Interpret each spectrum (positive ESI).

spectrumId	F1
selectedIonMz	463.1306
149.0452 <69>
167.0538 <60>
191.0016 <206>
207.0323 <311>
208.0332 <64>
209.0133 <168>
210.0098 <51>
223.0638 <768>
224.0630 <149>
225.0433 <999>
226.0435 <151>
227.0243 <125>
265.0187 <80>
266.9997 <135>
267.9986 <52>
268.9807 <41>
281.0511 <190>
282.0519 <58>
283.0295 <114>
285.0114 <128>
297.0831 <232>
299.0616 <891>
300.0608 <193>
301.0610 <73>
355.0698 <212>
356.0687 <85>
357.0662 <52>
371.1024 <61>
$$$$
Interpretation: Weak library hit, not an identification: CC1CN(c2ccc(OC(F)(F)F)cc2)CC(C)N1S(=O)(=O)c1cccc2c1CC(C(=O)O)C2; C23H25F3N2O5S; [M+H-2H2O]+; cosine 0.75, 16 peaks. Retention 354 s.

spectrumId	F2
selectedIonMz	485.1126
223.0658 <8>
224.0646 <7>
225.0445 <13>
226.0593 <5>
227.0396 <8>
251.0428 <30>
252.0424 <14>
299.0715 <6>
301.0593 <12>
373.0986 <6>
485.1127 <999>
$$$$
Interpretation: Tentative composition C23H21F3N2NaO3S+. Another ion of the same compound would help confirm this. (p = 0.65). Retention 355 s.

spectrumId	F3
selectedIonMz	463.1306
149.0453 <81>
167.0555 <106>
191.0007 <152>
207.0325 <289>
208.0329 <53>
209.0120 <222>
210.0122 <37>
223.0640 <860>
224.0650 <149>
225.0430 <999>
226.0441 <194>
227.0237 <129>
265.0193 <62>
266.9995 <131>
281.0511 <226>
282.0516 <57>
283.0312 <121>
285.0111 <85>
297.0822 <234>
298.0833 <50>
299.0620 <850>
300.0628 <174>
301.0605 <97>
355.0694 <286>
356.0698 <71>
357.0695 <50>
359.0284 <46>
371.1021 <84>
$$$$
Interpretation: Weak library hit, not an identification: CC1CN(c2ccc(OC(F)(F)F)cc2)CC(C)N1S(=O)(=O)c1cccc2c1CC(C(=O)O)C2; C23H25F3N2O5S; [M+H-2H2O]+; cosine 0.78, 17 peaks. Retention 355 s.

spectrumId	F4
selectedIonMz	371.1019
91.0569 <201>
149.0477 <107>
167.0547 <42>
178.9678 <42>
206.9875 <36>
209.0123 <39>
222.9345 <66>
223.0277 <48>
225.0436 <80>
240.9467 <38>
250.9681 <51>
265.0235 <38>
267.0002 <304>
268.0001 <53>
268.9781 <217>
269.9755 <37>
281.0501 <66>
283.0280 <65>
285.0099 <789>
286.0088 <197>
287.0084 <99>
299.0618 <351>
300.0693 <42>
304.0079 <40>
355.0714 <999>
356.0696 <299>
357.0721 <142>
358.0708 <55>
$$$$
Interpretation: Reads as siloxane background ion. (p = 0.95). Retention 356 s.

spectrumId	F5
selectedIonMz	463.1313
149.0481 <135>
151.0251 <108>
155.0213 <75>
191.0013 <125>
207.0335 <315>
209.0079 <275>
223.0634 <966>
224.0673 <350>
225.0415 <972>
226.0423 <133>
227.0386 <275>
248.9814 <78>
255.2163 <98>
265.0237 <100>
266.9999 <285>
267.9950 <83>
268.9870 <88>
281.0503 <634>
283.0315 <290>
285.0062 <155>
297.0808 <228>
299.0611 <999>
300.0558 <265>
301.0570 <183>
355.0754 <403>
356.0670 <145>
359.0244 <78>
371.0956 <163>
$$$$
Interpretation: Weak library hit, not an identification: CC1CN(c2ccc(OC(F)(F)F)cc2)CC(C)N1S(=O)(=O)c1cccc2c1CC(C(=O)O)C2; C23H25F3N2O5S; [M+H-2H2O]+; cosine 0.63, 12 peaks. Retention 359 s.

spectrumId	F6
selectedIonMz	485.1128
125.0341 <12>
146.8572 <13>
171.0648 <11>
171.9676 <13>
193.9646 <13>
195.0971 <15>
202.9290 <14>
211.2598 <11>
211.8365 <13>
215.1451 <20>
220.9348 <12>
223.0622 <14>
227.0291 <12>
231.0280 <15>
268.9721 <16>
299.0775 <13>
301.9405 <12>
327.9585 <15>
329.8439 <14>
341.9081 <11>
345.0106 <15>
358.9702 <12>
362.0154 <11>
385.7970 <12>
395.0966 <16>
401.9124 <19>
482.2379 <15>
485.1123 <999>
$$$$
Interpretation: Tentative composition C23H21F3N2NaO3S+. Another ion of the same compound would help confirm this. Retention 359 s.

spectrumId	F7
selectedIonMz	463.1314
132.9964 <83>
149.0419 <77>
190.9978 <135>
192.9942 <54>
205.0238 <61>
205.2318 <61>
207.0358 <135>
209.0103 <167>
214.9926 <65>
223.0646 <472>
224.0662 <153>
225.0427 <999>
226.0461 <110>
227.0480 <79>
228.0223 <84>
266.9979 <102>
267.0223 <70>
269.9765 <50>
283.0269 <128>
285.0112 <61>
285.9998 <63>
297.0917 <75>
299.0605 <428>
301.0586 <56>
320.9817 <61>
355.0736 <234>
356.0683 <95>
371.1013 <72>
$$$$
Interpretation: Fragments: 223.0646 C14H8FN2+, 192.9942 C9H5O3S+. Tentative composition C23H22F3N2O3S+. (p = 0.68). Retention 360 s.

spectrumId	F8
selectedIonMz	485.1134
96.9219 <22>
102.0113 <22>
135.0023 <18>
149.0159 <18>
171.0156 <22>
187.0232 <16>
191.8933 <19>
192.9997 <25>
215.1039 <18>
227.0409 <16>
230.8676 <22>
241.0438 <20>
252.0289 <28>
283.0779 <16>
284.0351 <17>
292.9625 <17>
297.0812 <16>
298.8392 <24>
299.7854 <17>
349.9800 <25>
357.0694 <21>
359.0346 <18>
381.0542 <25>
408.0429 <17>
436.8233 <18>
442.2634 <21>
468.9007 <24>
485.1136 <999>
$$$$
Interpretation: Tentative composition C23H21F3N2NaO3S+. Another ion of the same compound would help confirm this. (p = 0.80). Retention 360 s.

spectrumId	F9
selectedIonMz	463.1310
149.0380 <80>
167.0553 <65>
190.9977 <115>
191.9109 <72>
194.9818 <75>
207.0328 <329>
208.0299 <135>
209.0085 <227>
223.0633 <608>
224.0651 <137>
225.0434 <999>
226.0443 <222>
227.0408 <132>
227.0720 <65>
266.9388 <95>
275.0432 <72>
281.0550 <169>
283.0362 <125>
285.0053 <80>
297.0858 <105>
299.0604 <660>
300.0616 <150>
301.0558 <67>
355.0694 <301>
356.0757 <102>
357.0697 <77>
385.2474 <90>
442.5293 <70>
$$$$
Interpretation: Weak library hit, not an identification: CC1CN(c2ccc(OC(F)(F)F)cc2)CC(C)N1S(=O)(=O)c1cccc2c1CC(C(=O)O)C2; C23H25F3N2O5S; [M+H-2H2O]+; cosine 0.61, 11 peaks. Retention 361 s.

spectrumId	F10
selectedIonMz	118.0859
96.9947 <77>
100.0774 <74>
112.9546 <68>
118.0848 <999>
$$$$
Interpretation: The ion is C5H12NO2+. Retention 362 s.

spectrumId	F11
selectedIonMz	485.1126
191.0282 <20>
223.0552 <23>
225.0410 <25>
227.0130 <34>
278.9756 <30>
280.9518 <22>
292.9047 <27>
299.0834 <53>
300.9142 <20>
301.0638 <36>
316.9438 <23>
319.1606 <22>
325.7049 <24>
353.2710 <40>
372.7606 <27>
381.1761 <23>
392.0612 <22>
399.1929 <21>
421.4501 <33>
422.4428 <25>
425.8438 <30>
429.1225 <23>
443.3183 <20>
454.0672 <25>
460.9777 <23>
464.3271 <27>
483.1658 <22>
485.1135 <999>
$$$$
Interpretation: Neutral losses: CH5N to 454.0672. Tentative composition C23H21F3N2NaO3S+. Another ion of the same compound would help confirm this. Retention 364 s.

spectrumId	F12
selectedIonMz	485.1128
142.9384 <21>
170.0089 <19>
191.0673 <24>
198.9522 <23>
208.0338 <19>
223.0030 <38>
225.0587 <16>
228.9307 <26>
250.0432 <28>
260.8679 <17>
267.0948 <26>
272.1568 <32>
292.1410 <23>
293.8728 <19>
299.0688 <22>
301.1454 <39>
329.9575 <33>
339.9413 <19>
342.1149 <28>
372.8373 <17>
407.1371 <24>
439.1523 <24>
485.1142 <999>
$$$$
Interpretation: Tentative composition C23H21F3N2NaO3S+. Another ion of the same compound would help confirm this. (p = 0.82). Retention 366 s.

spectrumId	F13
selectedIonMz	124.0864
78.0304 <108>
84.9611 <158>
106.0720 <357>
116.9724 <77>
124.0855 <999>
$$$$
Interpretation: The ion is C6H10N3+. This scan alone may not settle the call. Retention 369 s.

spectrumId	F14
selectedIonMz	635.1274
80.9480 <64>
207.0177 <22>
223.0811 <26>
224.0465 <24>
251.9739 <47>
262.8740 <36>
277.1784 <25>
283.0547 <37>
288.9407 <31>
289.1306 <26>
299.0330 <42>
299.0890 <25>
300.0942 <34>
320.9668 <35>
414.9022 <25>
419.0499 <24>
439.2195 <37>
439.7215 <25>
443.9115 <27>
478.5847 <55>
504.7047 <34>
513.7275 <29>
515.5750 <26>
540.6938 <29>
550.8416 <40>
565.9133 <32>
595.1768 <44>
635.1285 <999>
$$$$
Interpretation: Reads as siloxane background ion. This scan alone may not settle the call. (p = 0.89). Retention 370 s.

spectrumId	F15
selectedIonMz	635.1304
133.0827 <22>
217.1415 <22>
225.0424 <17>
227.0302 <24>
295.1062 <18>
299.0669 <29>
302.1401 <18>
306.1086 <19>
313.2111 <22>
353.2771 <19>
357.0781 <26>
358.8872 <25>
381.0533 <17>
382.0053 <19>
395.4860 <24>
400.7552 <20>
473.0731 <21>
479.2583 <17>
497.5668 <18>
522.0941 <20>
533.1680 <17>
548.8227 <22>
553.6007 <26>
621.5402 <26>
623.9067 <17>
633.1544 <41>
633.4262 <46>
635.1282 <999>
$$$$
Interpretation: Reads as siloxane background ion. This scan alone may not settle the call. (p = 0.90). Retention 370 s.

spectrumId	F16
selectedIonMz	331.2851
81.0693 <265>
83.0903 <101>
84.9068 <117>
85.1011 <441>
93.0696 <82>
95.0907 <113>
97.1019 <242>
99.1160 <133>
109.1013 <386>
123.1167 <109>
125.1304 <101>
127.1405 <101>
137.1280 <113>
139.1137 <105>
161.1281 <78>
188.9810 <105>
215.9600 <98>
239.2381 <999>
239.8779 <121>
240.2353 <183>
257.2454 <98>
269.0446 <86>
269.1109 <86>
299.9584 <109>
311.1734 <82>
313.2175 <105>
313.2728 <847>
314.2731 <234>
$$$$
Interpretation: Neutral losses: H2O to 313.2728. Fragment formulas: 313.2728 C19H37O3+, 85.1011 C6H13+. C19H39O4+; most likely C19H38O4 as [M+H]+. No structure assigned. Retention 373 s.

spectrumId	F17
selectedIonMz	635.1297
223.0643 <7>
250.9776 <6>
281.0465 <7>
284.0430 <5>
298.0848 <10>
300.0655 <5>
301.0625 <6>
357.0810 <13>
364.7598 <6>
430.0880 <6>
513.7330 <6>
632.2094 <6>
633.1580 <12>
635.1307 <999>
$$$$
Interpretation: Reads as siloxane background ion. This scan alone may not settle the call. (p = 0.93). Retention 377 s.

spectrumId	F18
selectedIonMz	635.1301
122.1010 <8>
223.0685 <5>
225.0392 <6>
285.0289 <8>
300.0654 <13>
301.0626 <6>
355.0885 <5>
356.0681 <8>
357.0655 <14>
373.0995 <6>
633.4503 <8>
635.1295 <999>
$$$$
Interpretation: Reads as siloxane background ion. This scan alone may not settle the call. (p = 0.90). Retention 381 s.

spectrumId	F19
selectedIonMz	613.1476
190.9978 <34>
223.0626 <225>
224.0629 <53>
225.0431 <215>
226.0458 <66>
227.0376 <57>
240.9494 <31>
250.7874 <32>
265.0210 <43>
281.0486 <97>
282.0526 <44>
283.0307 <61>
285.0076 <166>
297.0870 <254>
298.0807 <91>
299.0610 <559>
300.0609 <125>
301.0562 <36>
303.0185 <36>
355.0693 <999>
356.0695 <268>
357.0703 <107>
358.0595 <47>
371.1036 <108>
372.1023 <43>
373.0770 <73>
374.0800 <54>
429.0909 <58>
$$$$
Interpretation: Reads as siloxane background ion. (p = 0.95). Retention 383 s.

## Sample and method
Acquired on: maXis
Study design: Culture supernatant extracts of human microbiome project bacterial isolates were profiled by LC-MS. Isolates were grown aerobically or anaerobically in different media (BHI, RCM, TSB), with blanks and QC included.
Run type: blank
Method: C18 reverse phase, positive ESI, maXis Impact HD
Study: HMP cultures full set
Keywords: bacteria, cultures, gut
